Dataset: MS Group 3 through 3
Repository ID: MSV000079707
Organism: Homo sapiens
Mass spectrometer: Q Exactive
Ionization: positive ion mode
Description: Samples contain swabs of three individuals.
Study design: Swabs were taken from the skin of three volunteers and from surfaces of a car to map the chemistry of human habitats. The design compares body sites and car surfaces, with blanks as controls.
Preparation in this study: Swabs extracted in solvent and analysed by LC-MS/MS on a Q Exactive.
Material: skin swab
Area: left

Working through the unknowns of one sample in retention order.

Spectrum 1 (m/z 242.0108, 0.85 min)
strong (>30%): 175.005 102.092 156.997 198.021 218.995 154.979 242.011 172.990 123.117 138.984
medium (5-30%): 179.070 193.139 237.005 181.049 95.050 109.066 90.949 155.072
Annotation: Reads as iron adduct ion (FeC8H12NO4+).

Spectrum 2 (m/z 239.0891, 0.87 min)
strong (>30%): 89.060 [C4H9O2+] 239.089 [C10H16NaO5+ (precursor)] 133.086 [C6H13O3+]
medium (5-30%): 195.123 162.091 217.960
weak (<5%): 95.050 [C6H7O+] 90.064 144.081 181.049 177.114 157.052 194.946 221.082 223.098 99.045 163.078 167.072
Annotation: Best ion formula, uncertain: C10H16NaO5+. Another ion of the same compound would help confirm this.

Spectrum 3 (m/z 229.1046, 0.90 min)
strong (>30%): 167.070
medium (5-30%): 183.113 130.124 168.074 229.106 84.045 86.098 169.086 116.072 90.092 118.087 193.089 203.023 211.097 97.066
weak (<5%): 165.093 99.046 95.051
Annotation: Best ion formula, uncertain: C9H18NaO5+. The call may need more than this one scan.

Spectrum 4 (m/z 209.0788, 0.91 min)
strong (>30%): 209.079 [C9H14NaO4+ (precursor)] 167.070 [C9H11O3+] 149.060 [C9H9O2+]
medium (5-30%): 105.035 151.039 181.088 205.041 121.065 [C8H9O+] 151.076 [C9H11O2+] 109.065 [C7H9O+] 203.938 187.030 123.081 107.086 [C8H11+] 93.070 [C7H9+] 99.046 118.048 177.057
Annotation: Best ion formula, uncertain: C9H14NaO4+. This scan alone may not settle the call.

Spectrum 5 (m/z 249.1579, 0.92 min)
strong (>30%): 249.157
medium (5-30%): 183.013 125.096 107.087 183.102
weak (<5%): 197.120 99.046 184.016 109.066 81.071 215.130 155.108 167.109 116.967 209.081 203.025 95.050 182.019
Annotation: Best ion formula, uncertain: C12H22N2NaO2+. This scan alone may not settle the call.

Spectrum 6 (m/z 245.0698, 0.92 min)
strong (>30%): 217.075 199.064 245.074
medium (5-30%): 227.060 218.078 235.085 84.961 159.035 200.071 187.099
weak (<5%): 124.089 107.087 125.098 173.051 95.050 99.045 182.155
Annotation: Likely metal adduct ion.

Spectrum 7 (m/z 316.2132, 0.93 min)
strong (>30%): 316.212 [C16H30NO5+ (precursor)] 216.123 [C10H18NO4+]
medium (5-30%): 176.092 [C7H14NO4+] 159.065 [C7H11O4+] 149.060 [C9H9O2+] 203.023 217.127 150.063 200.106 [C13H14NO+] 85.066 102.093 115.041 116.072
weak (<5%): 255.084 99.045 [C5H7O2+] 221.036
Annotation: Best ion formula, uncertain: C16H30NO5+. This scan alone may not settle the call.
Possible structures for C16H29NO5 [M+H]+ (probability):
  COC(=O)CCC(=O)OCCN1C(C)(C)CC(O)CC1(C)C, p=15%
  C=C(CC(=O)OC)OOCCN1C(C)(C)CC(O)CC1(C)C, p=13%
  COC(=O)CCC(=O)OCCN1C(C)(C)CCC(O)C1(C)C, p=3%
  not listed, p=69%

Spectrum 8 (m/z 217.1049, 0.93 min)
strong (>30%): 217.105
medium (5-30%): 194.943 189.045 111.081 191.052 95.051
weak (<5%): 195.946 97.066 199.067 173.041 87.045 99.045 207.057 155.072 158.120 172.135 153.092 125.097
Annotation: Likely inorganic or metal-containing ion. This scan alone may not settle the call.

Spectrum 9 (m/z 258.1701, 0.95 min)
strong (>30%): 258.170 [C13H24NO4+ (precursor)]
medium (5-30%): 123.117 [C9H15+] 140.070 [C7H10NO2+] 84.081 [C5H10N+] 171.085 130.086 [C6H12NO2+] 180.090 81.071 [C6H9+] 231.084 125.096
weak (<5%): 196.170 [C12H22NO+] 140.145 143.107 [C8H15O2+] 124.122 107.087 162.082 141.073 242.179
Annotation: Best ion formula, uncertain: C13H24NO4+.

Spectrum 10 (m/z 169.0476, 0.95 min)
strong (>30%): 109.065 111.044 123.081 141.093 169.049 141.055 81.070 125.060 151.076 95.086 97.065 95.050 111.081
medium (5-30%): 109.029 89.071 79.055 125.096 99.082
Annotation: Best ion formula, uncertain: C6H10NaO4+. This scan alone may not settle the call. Much of the strong signal is not assigned to this ion.

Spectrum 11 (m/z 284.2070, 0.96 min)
strong (>30%): 239.149 [C10H23O6+] 89.060 [C4H9O2+] 133.086 [C6H13O3+]
medium (5-30%): 240.152 177.115 151.097 [C6H15O4+]
weak (<5%): 245.069 134.091 195.126 90.065 217.078
Annotation: Tentatively 3,6,9,12,15-Pentaoxaheptadecan-1-ol, CCOCCOCCOCCOCCOCCO (C12H26O6, [M+NH4]+). Class: Organooxygen compounds.
Possible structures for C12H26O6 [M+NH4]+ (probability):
  3,6,9,12,15-Pentaoxaheptadecan-1-ol, CCOCCOCCOCCOCCOCCO, p=54%
  not listed, p=46%

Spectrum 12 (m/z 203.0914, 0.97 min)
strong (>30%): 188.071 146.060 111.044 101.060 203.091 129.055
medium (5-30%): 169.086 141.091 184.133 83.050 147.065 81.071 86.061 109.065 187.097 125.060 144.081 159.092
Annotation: Best ion formula, uncertain: C9H15O5+.

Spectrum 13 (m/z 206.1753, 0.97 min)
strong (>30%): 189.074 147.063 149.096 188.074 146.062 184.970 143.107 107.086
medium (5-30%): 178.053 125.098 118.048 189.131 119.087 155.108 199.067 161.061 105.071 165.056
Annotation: Best ion formula, uncertain: C10H24NO3+. Much of the strong signal is not assigned to this ion.

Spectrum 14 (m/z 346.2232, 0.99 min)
strong (>30%): 102.092 [C5H12NO+] 346.222 [C17H32NO6+ (precursor)] 151.075 [C9H11O2+]
medium (5-30%): 223.044 123.119 203.025 145.051 [C9H7NO+•] 215.040 125.098 189.089 217.085 107.087 144.067 143.108 295.104 86.097 [C5H12N+]
weak (<5%): 140.070 103.096
Annotation: Best ion formula, uncertain: C17H32NO6+. The call may need more than this one scan.
Possible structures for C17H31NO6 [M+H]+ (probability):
  CC1(C)CC(O)CC(C)(C)N1CCOC(=O)CCC(=O)OCCO (in silico), p=9%
  COC(=O)CC(OCCN1C(C)(C)CC(O)CC1(C)C)C(=O)OC, p=3%
  not listed, p=88%

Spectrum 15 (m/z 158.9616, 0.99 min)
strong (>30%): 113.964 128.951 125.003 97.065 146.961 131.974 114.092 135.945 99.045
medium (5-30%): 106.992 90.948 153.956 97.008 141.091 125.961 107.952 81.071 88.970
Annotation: Likely inorganic or metal-containing ion.

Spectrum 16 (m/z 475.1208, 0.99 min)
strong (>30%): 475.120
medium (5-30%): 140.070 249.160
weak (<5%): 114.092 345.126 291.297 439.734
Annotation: Ion formula C21H24NaO11+; adduct and structure open. Another ion of the same compound would help confirm this.

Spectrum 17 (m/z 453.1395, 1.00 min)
strong (>30%): 139.039 [C7H7O3+] 123.044 [C7H7O2+]
medium (5-30%): 291.086 [C15H15O6+] 165.055 [C9H9O3+] 147.044 [C9H7O2+] 140.043 140.068 207.065 [C11H11O4+] 292.090
weak (<5%): 151.041 124.049 163.041
Annotation: [M+H]+ of C21H24O11; a weak lead is Catechin 7-O-glucopyranoside, OCC1OC(Oc2cc(O)c3c(c2)OC(c2ccc(O)c(O)c2)C(O)C3)C(O)C(O)C1O or something close to it. Class: Flavonoids.
Possible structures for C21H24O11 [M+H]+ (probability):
  Catechin 7-O-glucopyranoside, OCC1OC(Oc2cc(O)c3c(c2)OC(c2ccc(O)c(O)c2)C(O)C3)C(O)C(O)C1O, p=50%
  Catechin-5-O-glucoside, OCC1OC(Oc2cc(O)cc3c2CC(O)C(c2ccc(O)c(O)c2)O3)C(O)C(O)C1O, p=17%
  Catechin 4'-O-glucopyranoside, OCC1OC(Oc2ccc(C3Oc4cc(O)cc(O)c4CC3O)cc2O)C(O)C(O)C1O, p=7%
  Catechin 3'-glucoside, OCC1OC(Oc2cc(C3Oc4cc(O)cc(O)c4CC3O)ccc2O)C(O)C(O)C1O, p=5%
  not listed, p=21%

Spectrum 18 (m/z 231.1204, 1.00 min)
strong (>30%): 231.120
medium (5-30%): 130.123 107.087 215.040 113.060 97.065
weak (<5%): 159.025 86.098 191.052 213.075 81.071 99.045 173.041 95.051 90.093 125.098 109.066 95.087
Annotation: No formula scored well. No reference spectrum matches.

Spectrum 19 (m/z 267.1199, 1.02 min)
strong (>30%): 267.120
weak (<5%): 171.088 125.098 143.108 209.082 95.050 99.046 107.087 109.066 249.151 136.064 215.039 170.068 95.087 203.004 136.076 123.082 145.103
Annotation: Best ion formula, uncertain: C12H20NaO5+. This scan alone may not settle the call.

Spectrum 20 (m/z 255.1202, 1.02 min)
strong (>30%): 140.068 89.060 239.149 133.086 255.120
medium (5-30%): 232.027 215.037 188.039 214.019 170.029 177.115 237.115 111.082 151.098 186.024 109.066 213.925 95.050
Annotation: Fragments with one fitting formula: 133.086 C6H13O3+, 89.060 C4H9O2+. Commonly read as 133.086 (polyethylene glycol unit), 89.060 (polyethylene glycol unit), though other structures fit. No formula scored well. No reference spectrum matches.

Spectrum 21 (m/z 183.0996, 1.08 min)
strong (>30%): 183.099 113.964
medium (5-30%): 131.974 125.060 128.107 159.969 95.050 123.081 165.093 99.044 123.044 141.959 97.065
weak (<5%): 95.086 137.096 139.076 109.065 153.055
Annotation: Fragments with one fitting formula: 125.060 C7H9O2+, 123.044 C7H7O2+, 109.065 C7H9O+. No formula scored well. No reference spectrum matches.

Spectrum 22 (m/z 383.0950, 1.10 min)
strong (>30%): 383.095 [C15H20NaO10+ (precursor)]
medium (5-30%): 185.042 [C6H10NaO5+] 140.068 221.042 [C9H10NaO5+]
weak (<5%): 225.113 [C12H17O4+] 181.085 [C10H13O3+] 186.047 127.041 234.993 184.076 151.986 288.118 136.075 200.079 119.933 80.870 271.735 148.025
Annotation: Likely COc1cc(C(=O)OC2OC(CO)C(O)C(O)C2O)cc(O)c1OC or a close isomer (C15H20O10, [M+Na]+).
Possible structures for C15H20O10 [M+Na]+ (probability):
  Benzoic acid + 1O, 2MeO, O-Hex, COc1cc(C(=O)OC2OC(CO)C(O)C(O)C2O)cc(OC)c1O, p=11%
  Glucosyringic acid, COc1cc(C(=O)O)cc(OC)c1OC1OC(CO)C(O)C(O)C1O, p=10%
  COc1cc(C(=O)OC2OC(CO)C(O)C(O)C2O)cc(O)c1OC, p=6%
  not listed, p=73%

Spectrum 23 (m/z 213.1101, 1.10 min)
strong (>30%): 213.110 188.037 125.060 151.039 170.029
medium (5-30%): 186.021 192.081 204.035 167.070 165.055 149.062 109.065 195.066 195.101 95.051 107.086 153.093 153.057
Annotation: Best ion formula, uncertain: C9H18NaO4+. Much of the strong signal is not assigned to this ion.

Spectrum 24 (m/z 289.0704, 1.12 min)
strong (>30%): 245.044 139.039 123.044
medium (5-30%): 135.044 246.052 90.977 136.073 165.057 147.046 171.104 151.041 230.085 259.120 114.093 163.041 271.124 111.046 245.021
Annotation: Fragments with one fitting formula: 139.039 C7H7O3+, 123.044 C7H7O2+. No formula scored well. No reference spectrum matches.

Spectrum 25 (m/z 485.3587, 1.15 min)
strong (>30%): 485.358 [C26H49N2O6+ (precursor)] 102.092 [C5H12NO+] 184.170 [C11H22NO+] 140.068
medium (5-30%): 302.197 [C15H28NO5+] 84.082 123.119 385.274 [C25H37O3+] 202.110 185.174
weak (<5%): 103.095 81.071 128.108
Annotation: Best ion formula, uncertain: C26H49N2O6+. This scan alone may not settle the call.
Possible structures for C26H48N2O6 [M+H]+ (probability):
  CC1(C)CC(OC(=O)CCC(=O)OC2CC(C)(C)N(CCO)C(C)(C)C2)CC(C)(C)N1CCO, p=28%
  CCON1C(C)(C)CC(OC(=O)CCC(=O)OC2CC(C)(C)N(OCC)C(C)(C)C2)CC1(C)C, p=3%
  CC(O)N1C(C)(C)CC(OC(=O)CCC(=O)OC2CC(C)(C)N(C(C)O)C(C)(C)C2)CC1(C)C, p=3%
  not listed, p=66%
